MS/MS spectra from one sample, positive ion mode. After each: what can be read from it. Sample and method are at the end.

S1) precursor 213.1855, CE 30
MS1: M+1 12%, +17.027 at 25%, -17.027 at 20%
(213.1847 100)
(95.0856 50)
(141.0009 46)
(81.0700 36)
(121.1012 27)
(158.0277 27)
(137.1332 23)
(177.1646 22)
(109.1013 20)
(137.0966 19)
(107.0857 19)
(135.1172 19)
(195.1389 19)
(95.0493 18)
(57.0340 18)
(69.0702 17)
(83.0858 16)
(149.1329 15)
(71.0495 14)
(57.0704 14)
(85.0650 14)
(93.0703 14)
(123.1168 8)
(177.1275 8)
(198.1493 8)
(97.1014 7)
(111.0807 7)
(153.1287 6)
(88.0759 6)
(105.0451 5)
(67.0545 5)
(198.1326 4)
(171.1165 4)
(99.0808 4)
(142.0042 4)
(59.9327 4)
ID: C13H25O2+; most likely C13H24O2 as [M+H]+. No structure assigned. tR 61 s.
Peak formulas, by exact mass: 57.0340 = C3H5O+; 57.0704 = C4H9+; 67.0545 = C5H7+; 69.0702 = C5H9+; 71.0495 = C4H7O+; 81.0700 = C6H9+; 83.0858 = C6H11+; 85.0650 = C5H9O+; 93.0703 = C7H9+; 95.0493 = C6H7O+; 95.0856 = C7H11+; 97.1014 = C7H13+; 99.0808 = C6H11O+; 107.0857 = C8H11+; 109.1013 = C8H13+; 111.0807 = C7H11O+; 123.1168 = C9H15+ (loss of C4H10O2); 135.1172 = C10H15+ (loss of C3H10O2); 137.1332 = C10H17+ (loss of C3H8O2); 149.1329 = C11H17+ (loss of C2H8O2); 153.1287 = C10H17O+ (loss of C3H8O); 177.1646 = C13H21+ (loss of 2 H2O); 213.1847 = precursor

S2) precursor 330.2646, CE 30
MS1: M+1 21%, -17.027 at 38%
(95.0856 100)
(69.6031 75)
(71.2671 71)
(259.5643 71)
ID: The ion is C18H36NO4+. A better scan would help confirm this. tR 69 s.

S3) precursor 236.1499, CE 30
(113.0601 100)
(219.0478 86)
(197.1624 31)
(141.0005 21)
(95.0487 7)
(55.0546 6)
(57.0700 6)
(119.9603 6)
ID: Best ion formula, uncertain: C10H22NO5+. Another ion of the same compound would help confirm this. Much of the strong signal is not assigned to this ion. The spectrum may be mixed. tR 69 s.

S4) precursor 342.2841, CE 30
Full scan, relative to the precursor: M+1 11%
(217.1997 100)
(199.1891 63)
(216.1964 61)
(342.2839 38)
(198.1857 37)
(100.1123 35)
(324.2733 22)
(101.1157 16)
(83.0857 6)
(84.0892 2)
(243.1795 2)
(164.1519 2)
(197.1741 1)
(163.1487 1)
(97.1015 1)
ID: The ion is C19H37N2O3+. What was isolated is the M+1 isotope of that ion. tR 72 s.

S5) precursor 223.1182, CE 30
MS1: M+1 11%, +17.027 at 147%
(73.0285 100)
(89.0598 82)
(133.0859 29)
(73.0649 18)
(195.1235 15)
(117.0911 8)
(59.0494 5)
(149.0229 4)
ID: Likely 2-[2-[2-(2-hydroxyethoxy)ethoxy]ethoxy]ethyl formate, O=COCCOCCOCCOCCO (C9H18O6, [M+H]+). Class: Carboxylic acids and derivatives. tR 75 s.
Peak formulas, by exact mass: 59.0494 = C3H7O+; 73.0285 = C3H5O2+; 73.0649 = C4H9O+; 89.0598 = C4H9O2+ from *CCOCCO; 117.0911 = C6H13O2+; 133.0859 = C6H13O3+ from *CCOCCOCCO; 195.1235 = C8H19O5+ (loss of CO)
Structure candidates for C9H18O6 [M+H]+, most likely first: 2-[2-[2-(2-hydroxyethoxy)ethoxy]ethoxy]ethyl formate, O=COCCOCCOCCOCCO 75%; none of these 25%

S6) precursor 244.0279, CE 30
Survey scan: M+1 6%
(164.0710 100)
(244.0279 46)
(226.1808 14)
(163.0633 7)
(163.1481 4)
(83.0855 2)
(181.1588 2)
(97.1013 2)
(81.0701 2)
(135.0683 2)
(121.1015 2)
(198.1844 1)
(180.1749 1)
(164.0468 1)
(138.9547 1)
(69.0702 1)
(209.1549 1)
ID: Mass differences fit SO3 to 164.0710. Tentative formulas, best first: C9H10NO5S+ 0.84. Top candidate: [M+H]+ of C9H9NO5S. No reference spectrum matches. tR 76 s.

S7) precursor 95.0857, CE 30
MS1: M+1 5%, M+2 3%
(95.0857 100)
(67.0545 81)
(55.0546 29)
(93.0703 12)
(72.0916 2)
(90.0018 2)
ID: The ion is C7H11+. A better scan would help confirm this. tR 77 s.
Peak formulas, by exact mass: 55.0546 = C4H7+ (loss of C3H4); 67.0545 = C5H7+ (loss of C2H4); 95.0857 = precursor

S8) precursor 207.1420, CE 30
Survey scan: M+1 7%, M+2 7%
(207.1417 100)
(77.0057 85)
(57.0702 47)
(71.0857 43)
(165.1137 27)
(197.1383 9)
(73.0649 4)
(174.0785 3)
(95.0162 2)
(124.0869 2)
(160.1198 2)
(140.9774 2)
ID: C10H23O2S+; most likely C10H22O2S as [M+H]+. No structure assigned. tR 79 s.
Peak formulas, by exact mass: 57.0702 = C4H9+; 71.0857 = C5H11+; 73.0649 = C4H9O+; 77.0057 = C2H5OS+; 207.1417 = precursor
Structure candidates for C10H22O2S [M+H]+, most likely first: 2-octylsulfinylethanol, CCCCCCCC[S+]([O-])CCO 17%; none of these 83%

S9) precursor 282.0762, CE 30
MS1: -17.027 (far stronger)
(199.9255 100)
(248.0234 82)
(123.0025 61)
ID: The ion is C8H16N3O6S+. Another ion of the same compound would help confirm this. Much of the strong signal is not assigned to this ion. tR 84 s.

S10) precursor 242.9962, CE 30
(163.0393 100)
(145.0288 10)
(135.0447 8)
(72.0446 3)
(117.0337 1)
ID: Best ion formula, uncertain: C9H7O6S+. tR 87 s.
Peak formulas, by exact mass: 135.0447 = C8H7O2+; 145.0288 = C9H5O2+ (loss of H2O4S); 163.0393 = C9H7O3+ (loss of SO3)

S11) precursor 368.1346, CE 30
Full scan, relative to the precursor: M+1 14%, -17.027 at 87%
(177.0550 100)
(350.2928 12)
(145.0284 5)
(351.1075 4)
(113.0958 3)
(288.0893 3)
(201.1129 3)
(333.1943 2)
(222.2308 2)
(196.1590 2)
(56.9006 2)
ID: C17H22NO8+; most likely C17H18O8 as [M+NH4]+. No structure assigned. Class: Cinnamic acids and derivatives. tR 88 s.
Peak formulas, by exact mass: 145.0284 = C9H5O2+; 177.0550 = C10H9O3+; 351.1075 = C17H19O8+ (loss of NH3)
Structure candidates for C17H18O8 [M+NH4]+, most likely first: 3-Feruloyl-1,5-quinolactone, COc1cc(C=CC(=O)OC2CC3(O)CC(OC3=O)C2O)ccc1O 12%; 4-Feruloyl-1,5-quinolactone, COc1cc(C=CC(=O)OC2C(O)CC3(O)CC2OC3=O)ccc1O 4%; COc1ccc(C=CC(=O)OC2CC3(O)CC(OC3=O)C2O)cc1O 3%; COc1cc(C=CC(=O)OC2CC(C(=O)O)=CC(O)C2O)ccc1O 3%; none of these 78%

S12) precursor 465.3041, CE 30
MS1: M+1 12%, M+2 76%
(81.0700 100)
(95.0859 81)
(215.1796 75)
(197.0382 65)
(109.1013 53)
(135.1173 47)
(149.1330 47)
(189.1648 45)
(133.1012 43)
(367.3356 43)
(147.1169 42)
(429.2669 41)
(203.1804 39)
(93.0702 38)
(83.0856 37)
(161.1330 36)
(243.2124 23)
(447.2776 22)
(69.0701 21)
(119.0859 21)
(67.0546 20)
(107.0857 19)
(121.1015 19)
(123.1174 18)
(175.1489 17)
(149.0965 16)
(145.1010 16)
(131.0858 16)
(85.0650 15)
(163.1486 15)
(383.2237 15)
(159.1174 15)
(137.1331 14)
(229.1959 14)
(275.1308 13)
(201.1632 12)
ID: Low-mass fragments fit 163.1486 C12H19+, 161.1330 C12H17+, 159.1174 C12H15+, 149.1330 C11H17+, 149.0965 C10H13O+, 147.1169 C11H15+, 137.1331 C10H17+, 135.1173 C10H15+, 133.1012 C10H13+, 131.0858 C10H11+, 123.1174 C9H15+, 121.1015 C9H13+, 119.0859 C9H11+, 109.1013 C8H13+, 107.0857 C8H11+, 95.0859 C7H11+, 93.0702 C7H9+, 85.0650 C5H9O+, 83.0856 C6H11+, 81.0700 C6H9+, 69.0701 C5H9+, 67.0546 C5H7+. Tentative formulas, best first: C27H45O4S+ 0.18. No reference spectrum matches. tR 92 s.

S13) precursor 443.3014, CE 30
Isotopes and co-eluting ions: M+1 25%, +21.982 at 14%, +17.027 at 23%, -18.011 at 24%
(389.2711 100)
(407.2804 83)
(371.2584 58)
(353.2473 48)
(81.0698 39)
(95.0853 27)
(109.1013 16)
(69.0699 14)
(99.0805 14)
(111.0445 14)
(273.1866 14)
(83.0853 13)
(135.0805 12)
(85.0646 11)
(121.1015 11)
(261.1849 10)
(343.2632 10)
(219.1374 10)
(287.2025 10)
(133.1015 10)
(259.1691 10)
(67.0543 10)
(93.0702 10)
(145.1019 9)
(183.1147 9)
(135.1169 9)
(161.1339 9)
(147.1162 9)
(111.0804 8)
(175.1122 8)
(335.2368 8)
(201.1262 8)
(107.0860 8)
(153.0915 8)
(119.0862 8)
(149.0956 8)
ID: Mass differences fit 2 H2O to 407.2804. Low-mass fragments fit 153.0915 C9H13O2+, 145.1019 C11H13+, 135.1169 C10H15+, 135.0805 C9H11O+, 133.1015 C10H13+, 121.1015 C9H13+, 119.0862 C9H11+, 111.0804 C7H11O+, 111.0445 C6H7O2+, 109.1013 C8H13+, 107.0860 C8H11+, 99.0805 C6H11O+, 95.0853 C7H11+, 93.0702 C7H9+, 85.0646 C5H9O+, 81.0698 C6H9+, 69.0699 C5H9+, 67.0543 C5H7+. Formula: undetermined. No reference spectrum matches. tR 92 s.

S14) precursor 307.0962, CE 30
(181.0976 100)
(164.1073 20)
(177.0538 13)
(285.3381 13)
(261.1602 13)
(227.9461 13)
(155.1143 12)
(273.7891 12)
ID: Low-mass fragments fit 164.1073 C10H14NO+. Tentative formulas, best first: C14H16ClN4O2+ 0.27. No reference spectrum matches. tR 100 s.

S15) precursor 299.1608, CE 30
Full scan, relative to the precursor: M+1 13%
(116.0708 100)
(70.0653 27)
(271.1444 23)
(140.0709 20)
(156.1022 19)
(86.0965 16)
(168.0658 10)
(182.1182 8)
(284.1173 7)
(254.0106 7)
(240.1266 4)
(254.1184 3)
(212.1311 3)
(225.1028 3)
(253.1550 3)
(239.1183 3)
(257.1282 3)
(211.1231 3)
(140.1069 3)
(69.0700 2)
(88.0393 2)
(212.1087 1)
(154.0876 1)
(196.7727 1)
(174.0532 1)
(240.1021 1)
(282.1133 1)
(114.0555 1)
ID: C14H23N2O5+; most likely C14H22N2O5 as [M+H]+. No structure assigned. A better scan would help confirm this. tR 103 s.
Peak formulas, by exact mass: 70.0653 = C4H8N+; 86.0965 = C5H12N+; 116.0708 = C5H10NO2+; 140.0709 = C7H10NO2+; 156.1022 = C8H14NO2+; 168.0658 = C8H10NO3+; 182.1182 = C10H16NO2+
Structure candidates for C14H22N2O5 [M+H]+, most likely first: CCC(C)C(NC(=O)C1CO1)C(=O)N1CCCC1C(=O)O 11%; CCC(C)C(NC(=O)C(C)=O)C(=O)N1CCCC1C(=O)O (in silico) 7%; none of these 82%

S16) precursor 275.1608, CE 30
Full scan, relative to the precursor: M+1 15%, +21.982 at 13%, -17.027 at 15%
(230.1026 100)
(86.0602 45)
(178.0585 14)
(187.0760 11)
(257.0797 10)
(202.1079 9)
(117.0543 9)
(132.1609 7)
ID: Best ion formula, uncertain: C12H23N2O5+. tR 109 s.
Peak formulas, by exact mass: 86.0602 = C4H8NO+; 117.0543 = C5H9O3+; 202.1079 = C9H16NO4+ (loss of C3H7NO); 230.1026 = C10H16NO5+ (loss of C2H7N)

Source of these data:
Sample origin: Homo sapiens
Acquired on: Thermo Q Exactive Plus Orbitrap
Method: HILIC, positive mode
Material: jejunum lumen supernatant
Time: time point 11
Sample: factor: Time point 11
Study: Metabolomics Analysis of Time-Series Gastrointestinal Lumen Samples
